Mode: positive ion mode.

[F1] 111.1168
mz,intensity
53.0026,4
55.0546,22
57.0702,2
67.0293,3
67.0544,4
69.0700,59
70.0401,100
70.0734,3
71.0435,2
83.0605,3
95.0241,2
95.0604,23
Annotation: Ion formula C8H15+; adduct and structure open. Some main peaks are unassigned, so the spectrum may be mixed. Retention 4.7 min.

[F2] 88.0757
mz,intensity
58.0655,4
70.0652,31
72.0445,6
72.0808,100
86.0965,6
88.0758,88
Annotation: Ion formula C4H10NO+; adduct and structure open. May be an in-source fragment. Retention 4.8 min.

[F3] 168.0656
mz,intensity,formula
53.0390,10,C4H5+
57.0338,5,C3H5O+
62.9820,10,
65.0388,5,C5H5+
67.0544,39,C5H7+
79.0543,8,C6H7+ (C2H3NO3 lost)
81.0699,7,C6H9+ (C2HNO3 lost)
83.0604,13,
91.0543,5,C7H7+ (CH3NO3 lost)
93.0573,4,
93.0699,4,C7H9+ (CHNO3 lost)
94.0652,93,C6H8N+ (C2H2O3 lost)
95.0686,7,
95.0856,3,
96.0445,3,
106.0652,22,C7H8N+ (CH2O3 lost)
107.0604,3,
107.0856,5,
122.0601,53,C7H8NO+ (CH2O2 lost)
123.0635,3,
124.0870,95,
125.0903,16,
128.9535,27,
134.0601,13,
150.0551,100,C8H8NO2+ (H2O lost)
151.0584,10,
152.0706,3,
168.0656,20,C8H10NO3+ (precursor)
Annotation: [M+H]+ of C8H9NO3; a weak lead is Pyridoxal, Cc1ncc(CO)c(C=O)c1O or something close to it. Retention 4.6 min.
Possible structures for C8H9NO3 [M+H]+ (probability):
Pyridoxal, Cc1ncc(CO)c(C=O)c1O: 0.26
something else: 0.74

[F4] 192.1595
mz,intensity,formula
55.0546,6,C4H7+
56.0498,100,C3H6N+
57.0532,4,
58.0654,4,C3H8N+
59.0494,45,C3H7O+
61.0109,78,
68.0496,15,C4H6N+
69.0700,4,
70.0652,10,C4H8N+
72.0808,3,
74.0237,9,C2H4NO2+
74.0601,6,C3H8NO+
79.0543,5,C6H7+
81.0699,8,C6H9+
87.0264,8,
96.0808,4,C6H10N+ (C3H12O3 lost)
98.0601,64,C5H8NO+ (C4H14O2 lost)
98.0965,56,C6H12N+ (C3H10O3 lost)
99.0634,4,
99.0998,4,
102.0550,10,C4H8NO2+ (C5H14O lost)
104.0529,33,
114.0913,3,
116.1070,5,C6H14NO+ (C3H8O2 lost)
133.0318,14,
144.0656,5,
156.1384,3,
174.1490,4,C9H20NO2+ (H2O lost)
Annotation: Likely Triisopropanolamine, CC(O)CN(CC(C)O)CC(C)O (C9H21NO3, [M+H]+). Retention 4.6 min.
Possible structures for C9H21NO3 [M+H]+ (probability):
Triisopropanolamine, CC(O)CN(CC(C)O)CC(C)O: 0.82
1-[2-hydroxypropan-2-yl(1-hydroxypropyl)amino]propan-1-ol, CCC(O)N(C(O)CC)C(C)(C)O: 0.09
something else: 0.09

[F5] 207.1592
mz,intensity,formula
53.0026,7,C3HO+
55.0546,37,C4H7+
56.0498,6,
57.0702,100,C4H9+
58.0736,6,
59.0494,9,C3H7O+
68.0496,3,
70.0652,4,
73.0648,11,C4H9O+
74.0601,4,
87.0441,3,
89.0598,42,C4H9O2+
91.0543,3,
93.0573,3,
98.0601,9,
98.0965,3,
105.0699,3,
124.0870,4,
146.1176,5,
Annotation: [M+H]+ of C10H22O4; a weak lead is Triethylene glycol monobutyl ether, CCCCOCCOCCOCCO or something close to it. Likely class: Organooxygen compounds. Retention 4.7 min.
Possible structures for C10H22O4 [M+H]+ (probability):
Triethylene glycol monobutyl ether, CCCCOCCOCCOCCO: 0.37
something else: 0.63

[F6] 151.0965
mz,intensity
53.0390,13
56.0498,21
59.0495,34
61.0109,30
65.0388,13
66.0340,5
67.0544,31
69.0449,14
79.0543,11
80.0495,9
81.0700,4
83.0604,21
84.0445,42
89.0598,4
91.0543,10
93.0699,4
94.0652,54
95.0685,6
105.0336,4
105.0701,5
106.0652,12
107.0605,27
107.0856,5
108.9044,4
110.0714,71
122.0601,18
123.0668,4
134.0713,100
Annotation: Ion formula probably C6H15O4+. This spectrum alone may not be enough to confirm it. Some main peaks are unassigned, so the spectrum may be mixed. Retention 4.8 min.

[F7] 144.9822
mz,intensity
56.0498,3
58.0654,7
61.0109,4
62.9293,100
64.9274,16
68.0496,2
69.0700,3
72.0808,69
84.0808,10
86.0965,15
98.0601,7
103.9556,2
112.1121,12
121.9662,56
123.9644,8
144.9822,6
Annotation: No annotation. Retention 4.7 min.

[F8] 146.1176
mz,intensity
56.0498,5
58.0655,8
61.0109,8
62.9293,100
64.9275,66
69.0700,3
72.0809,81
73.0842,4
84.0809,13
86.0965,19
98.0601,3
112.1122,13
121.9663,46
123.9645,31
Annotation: Ion formula C7H16NO2+; adduct and structure open. Some main peaks are unassigned, so the spectrum may be mixed. Retention 4.7 min.

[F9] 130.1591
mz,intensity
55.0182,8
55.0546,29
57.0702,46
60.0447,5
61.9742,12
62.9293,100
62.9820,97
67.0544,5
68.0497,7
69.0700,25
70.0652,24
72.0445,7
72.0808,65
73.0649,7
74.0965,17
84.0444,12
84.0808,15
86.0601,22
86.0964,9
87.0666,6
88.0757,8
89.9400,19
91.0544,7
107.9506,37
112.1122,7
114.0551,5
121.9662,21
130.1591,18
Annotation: Ion formula probably C8H20N+. Some main peaks are unassigned, so the spectrum may be mixed. Retention 4.8 min.

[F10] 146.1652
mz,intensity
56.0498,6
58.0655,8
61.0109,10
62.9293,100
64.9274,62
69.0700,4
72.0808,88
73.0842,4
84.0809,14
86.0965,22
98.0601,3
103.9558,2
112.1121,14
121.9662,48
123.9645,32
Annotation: Ion formula C7H20N3+; adduct and structure open. Some main peaks are unassigned, so the spectrum may be mixed. Retention 4.6 min.

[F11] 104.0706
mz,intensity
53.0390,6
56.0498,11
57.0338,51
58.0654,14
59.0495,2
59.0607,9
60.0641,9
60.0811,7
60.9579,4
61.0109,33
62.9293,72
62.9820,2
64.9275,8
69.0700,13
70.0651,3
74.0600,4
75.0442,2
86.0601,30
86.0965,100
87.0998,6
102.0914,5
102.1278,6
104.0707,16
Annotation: C4H10NO2+; most likely C4H9NO2 as [M+H]+. No structure assigned. Some main peaks are unassigned, so the spectrum may be mixed. Retention 4.8 min.

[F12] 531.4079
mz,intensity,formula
55.0182,100,C3H3O+
56.0215,2,
57.0702,23,C4H9+
58.9953,8,C2H3S+
61.0109,5,C2H5S+
62.9901,3,
69.0700,2,
71.0856,9,C5H11+
73.0284,20,C3H5O2+
77.0056,13,C2H5OS+
85.1012,2,
87.0264,5,C4H7S+
89.0056,50,C3H5OS+
105.0005,36,C3H5O2S+
115.0213,5,C5H7OS+
Annotation: Ion formula probably C30H59O5S+. Likely class: Carboxylic acids and derivatives. Retention 4.5 min.

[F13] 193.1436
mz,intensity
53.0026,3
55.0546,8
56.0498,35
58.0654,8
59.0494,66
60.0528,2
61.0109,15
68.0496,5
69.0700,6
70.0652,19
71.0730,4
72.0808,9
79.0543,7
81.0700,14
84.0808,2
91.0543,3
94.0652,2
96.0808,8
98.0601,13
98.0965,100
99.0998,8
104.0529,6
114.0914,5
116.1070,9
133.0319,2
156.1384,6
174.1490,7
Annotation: Small ions: 156.1384 C9H18NO+, 116.1070 C6H14NO+, 98.0965 C6H12N+, 96.0808 C6H10N+, 72.0808 C4H10N+, 70.0652 C4H8N+, 59.0494 C3H7O+, 58.0654 C3H8N+, 56.0498 C3H6N+. Retention 4.6 min.

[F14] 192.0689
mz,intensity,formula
53.0025,3,
55.0546,9,C4H7+
56.0498,27,C3H6N+
58.0654,8,C3H8N+
59.0494,58,C3H7O+
61.0109,11,C2H5S+
68.0496,3,
69.0700,5,C5H9+
70.0652,18,C4H8N+
72.0808,4,
79.0542,7,C6H7+
81.0699,12,C6H9+
96.0808,9,C6H10N+ (CH4O3S lost)
98.0600,14,C5H8NO+ (C2H6O2S lost)
98.0964,100,C6H12N+ (CH2O3S lost)
99.0997,7,
104.0528,4,C4H10NS+ (C3H4O3 lost)
114.0913,4,C6H12NO+ (CH2O2S lost)
116.1070,10,C6H14NO+ (CO2S lost)
156.1383,7,
174.1489,8,
Annotation: Likely N-acetyl-dl-methionine, CSCCC(NC(C)=O)C(=O)O or a close isomer (C7H13NO3S, [M+H]+). Retention 4.8 min.
Possible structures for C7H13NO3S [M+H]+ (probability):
N-acetyl-dl-methionine, CSCCC(NC(C)=O)C(=O)O: 0.29
something else: 0.71

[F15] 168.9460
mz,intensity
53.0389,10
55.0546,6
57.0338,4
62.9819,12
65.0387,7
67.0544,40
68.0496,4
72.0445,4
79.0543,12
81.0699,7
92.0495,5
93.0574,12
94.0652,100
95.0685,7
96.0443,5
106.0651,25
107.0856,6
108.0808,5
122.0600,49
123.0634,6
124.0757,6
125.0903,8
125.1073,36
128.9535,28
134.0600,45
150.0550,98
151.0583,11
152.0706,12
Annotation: Not annotated. Retention 4.7 min.

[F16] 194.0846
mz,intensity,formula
53.0026,4,C3HO+
55.0546,9,C4H7+
56.0498,31,C3H6N+
58.0654,9,C3H8N+
59.0494,74,C3H7O+
60.0527,5,
61.0109,9,C2H5S+
68.0496,4,C4H6N+
69.0700,6,C5H9+
70.0652,32,C4H8N+
71.0730,10,
72.0808,25,C4H10N+
79.0543,9,C6H7+
81.0699,13,C6H9+
84.0808,3,
89.0597,6,C4H9O2+
91.0543,10,C7H7+
96.0808,8,C6H10N+ (CH6O3S lost)
98.0601,19,C5H8NO+ (C2H8O2S lost)
98.0964,100,C6H12N+ (CH4O3S lost)
99.0998,16,
104.0529,3,
114.0914,5,C6H12NO+ (CH4O2S lost)
116.1070,10,C6H14NO+ (CH2O2S lost)
123.0111,4,C3H7O3S+ (C4H9N lost)
135.0441,3,
156.1384,6,
174.1489,6,
Annotation: C7H16NO3S+; most likely C7H15NO3S as [M+H]+. No structure assigned. Retention 4.8 min.

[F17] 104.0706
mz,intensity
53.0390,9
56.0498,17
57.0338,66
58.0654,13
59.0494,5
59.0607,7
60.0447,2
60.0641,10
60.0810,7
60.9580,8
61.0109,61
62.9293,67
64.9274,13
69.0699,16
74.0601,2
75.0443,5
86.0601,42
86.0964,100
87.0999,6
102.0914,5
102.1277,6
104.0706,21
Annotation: C4H10NO2+; most likely C4H9NO2 as [M+H]+. No structure assigned. Some main peaks are unassigned, so the spectrum may be mixed. Retention 4.6 min.

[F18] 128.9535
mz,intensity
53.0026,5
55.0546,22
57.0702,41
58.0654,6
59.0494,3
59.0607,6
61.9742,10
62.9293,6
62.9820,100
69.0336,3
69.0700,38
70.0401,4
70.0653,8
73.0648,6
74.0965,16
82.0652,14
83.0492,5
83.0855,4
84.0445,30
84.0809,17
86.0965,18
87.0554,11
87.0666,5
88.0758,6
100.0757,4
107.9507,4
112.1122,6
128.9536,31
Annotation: No annotation. Retention 4.6 min.

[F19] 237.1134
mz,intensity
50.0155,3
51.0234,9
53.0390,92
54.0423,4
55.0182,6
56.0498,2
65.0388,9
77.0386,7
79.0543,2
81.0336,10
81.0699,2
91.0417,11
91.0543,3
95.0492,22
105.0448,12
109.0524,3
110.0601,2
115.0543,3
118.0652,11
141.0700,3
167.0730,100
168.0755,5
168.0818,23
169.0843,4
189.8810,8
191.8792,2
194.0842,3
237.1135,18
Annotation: Tentative formulas, best first: C14H13N4+ (score 0.86, explains 63%). Top candidate: [M+H]+ of C14H12N4. Assuming C14H13N4+: peaks explained: 118.0652 C8H8N+, 105.0448 C6H5N2+, 77.0386 C6H5+, 65.0388 C5H5+, 53.0390 C4H5+, 51.0234 C4H3+. Retention 4.7 min.

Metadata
Organism: Escherichia coli
Acquired on: Exactive (Thermo Scientific)
Dataset: MetaboLights MTBLS464 - GNPS Untargeted Metabolomics To Ascertain Antibiotic Modes of Action
